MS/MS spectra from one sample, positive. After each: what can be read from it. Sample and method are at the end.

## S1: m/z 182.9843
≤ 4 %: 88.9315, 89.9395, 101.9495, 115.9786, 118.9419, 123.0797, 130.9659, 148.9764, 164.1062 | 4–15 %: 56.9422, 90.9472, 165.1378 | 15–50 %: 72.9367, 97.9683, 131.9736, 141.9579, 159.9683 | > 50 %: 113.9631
Reads as inorganic or metal-containing ion. tR 2.6 min.

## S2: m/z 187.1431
4–15 %: 55.9344, 72.0440 [C3H6NO+], 84.0803 [C5H10N+], 104.0700 [C4H10NO2+ loss of C5H9N], 105.9342, 109.1006 [C8H13+ loss of CH6N2O2], 113.0590 [C6H9O2+ loss of C3H10N2], 119.9745, 123.9447, 128.9500, 146.9604, 163.9393, 181.9498 | 15–50 %: 73.0756 [C3H9N2+], 115.0747 [C6H11O2+ loss of C3H8N2], 155.1170 [C8H15N2O+ loss of CH4O] | > 50 %: 100.0751 [C5H10NO+ loss of C4H9NO], 187.1430 [C9H19N2O2+ precursor]
Likely formula C9H18N2O2 ([M+H]+, ion C9H19N2O2+). tR 2.6 min.

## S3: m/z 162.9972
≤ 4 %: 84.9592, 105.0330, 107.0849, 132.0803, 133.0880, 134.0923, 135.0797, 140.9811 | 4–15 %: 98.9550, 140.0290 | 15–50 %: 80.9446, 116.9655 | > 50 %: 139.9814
Reads as inorganic or metal-containing ion. tR 2.6 min.

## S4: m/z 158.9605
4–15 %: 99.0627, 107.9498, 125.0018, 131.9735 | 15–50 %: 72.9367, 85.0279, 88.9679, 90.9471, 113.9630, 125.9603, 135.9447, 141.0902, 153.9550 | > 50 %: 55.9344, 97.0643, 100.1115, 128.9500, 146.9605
Reads as inorganic or metal-containing ion. tR 2.6 min.

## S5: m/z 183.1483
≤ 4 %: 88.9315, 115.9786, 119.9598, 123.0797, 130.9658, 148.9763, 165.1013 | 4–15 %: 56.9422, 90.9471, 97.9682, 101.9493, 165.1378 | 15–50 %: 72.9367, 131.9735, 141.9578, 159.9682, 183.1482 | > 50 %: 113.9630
Reads as inorganic or metal-containing ion. tR 2.7 min.

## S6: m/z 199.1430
4–15 %: 74.0960 [C4H12N+], 95.0486 [C6H7O+], 95.0850 [C7H11+], 106.9912, 125.0018, 126.0907 [C7H12NO+ loss of C3H7NO], 137.0955 [C9H13O+ loss of CH6N2O], 146.9604, 148.9765, 153.0904 [C9H13O2+ loss of CH6N2], 158.0020, 181.0854, 181.1328 [C10H17N2O+ loss of H2O] | 15–50 %: 123.0797 [C8H11O+ loss of C2H8N2O], 128.9500, 141.0903 [C8H13O2+ loss of C2H6N2] | > 50 %: 59.0603 [C2H7N2+], 199.1429 [C10H19N2O2+ precursor]
Ion formula probably C10H19N2O2+. tR 2.7 min.

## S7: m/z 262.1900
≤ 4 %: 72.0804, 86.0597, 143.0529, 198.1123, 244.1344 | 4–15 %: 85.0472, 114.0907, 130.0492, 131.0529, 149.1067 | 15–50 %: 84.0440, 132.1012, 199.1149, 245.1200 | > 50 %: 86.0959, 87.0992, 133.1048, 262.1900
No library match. Formula: undetermined. By mass alone: 149.1067 C9H13N2+, 114.0907 C6H12NO+, 86.0959 C5H12N+, 84.0440 C4H6NO+. Possible markers: 86.0959 (leucine or isoleucine immonium), 84.0440 (glutamate or glutamine fragment). tR 2.7 min.

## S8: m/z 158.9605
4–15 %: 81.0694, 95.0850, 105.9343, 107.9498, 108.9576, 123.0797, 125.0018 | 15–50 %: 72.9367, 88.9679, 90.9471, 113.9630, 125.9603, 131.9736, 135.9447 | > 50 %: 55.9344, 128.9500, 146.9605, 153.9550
Reads as inorganic or metal-containing ion. tR 2.7 min.

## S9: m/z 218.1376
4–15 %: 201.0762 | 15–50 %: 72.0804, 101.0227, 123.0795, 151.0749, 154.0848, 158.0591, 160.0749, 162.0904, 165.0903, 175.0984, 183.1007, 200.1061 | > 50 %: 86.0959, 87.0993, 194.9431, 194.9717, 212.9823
Ion formula probably C10H20NO4+. tR 2.8 min.

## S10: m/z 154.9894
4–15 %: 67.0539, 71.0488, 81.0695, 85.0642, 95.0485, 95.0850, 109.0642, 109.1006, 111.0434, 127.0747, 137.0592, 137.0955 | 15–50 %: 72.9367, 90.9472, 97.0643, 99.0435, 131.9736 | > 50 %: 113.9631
Likely iron adduct ion: FeC4H7N2O+. tR 2.8 min.

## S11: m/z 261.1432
≤ 4 %: 55.0543, 152.1064, 176.0916, 237.9068, 243.1326 | 4–15 %: 86.0959 [C5H12N+], 130.0492 [C5H8NO3+], 170.1163 [C9H16NO2+ loss of C2H5NO3], 184.0961 [C9H14NO3+ loss of C2H7NO2], 197.1277 [C10H17N2O2+ loss of CH2O2 + H2O], 198.1111 [C10H16NO3+ loss of CH5NO2], 261.1459 [C11H21N2O5+ precursor] | 15–50 %: 84.0439 [C4H6NO+], 244.1163 [C11H18NO5+ loss of NH3] | > 50 %: 72.0804 [C4H10N+], 132.1012 [C6H14NO2+]
Tentatively gamma-Glutamylleucine, CC(C)CC(NC(=O)CCC(N)C(=O)O)C(=O)O or a related isomer (C11H20N2O5, [M+H]+). Likely class: Carboxylic acids and derivatives. tR 2.8 min.

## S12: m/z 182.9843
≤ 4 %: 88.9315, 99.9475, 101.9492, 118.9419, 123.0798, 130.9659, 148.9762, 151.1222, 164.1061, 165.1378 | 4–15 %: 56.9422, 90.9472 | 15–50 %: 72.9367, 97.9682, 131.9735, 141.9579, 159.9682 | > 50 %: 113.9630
Reads as inorganic or metal-containing ion. tR 2.8 min.

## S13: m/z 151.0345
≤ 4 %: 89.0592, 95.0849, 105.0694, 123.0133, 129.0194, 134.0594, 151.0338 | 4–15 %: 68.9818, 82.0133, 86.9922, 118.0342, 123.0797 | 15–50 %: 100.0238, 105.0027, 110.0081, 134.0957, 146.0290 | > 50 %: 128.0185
Likely magnesium adduct ion: MgC5H7N2O2+. tR 2.8 min.

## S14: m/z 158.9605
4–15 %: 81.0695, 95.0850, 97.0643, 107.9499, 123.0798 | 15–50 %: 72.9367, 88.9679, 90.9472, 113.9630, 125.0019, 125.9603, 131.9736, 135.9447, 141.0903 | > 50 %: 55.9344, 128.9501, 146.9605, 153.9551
Reads as inorganic or metal-containing ion. tR 2.8 min.

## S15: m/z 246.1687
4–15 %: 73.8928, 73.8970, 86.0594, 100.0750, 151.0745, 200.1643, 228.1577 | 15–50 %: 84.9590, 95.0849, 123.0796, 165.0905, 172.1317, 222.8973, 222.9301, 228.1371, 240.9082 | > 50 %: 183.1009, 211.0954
The ion is C12H24NO4+. tR 2.9 min.

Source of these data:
Source given for the study: environmental samples
Run details: method: laboratory 30; material: algae extract; extract: PPL solid-phase extraction
Project: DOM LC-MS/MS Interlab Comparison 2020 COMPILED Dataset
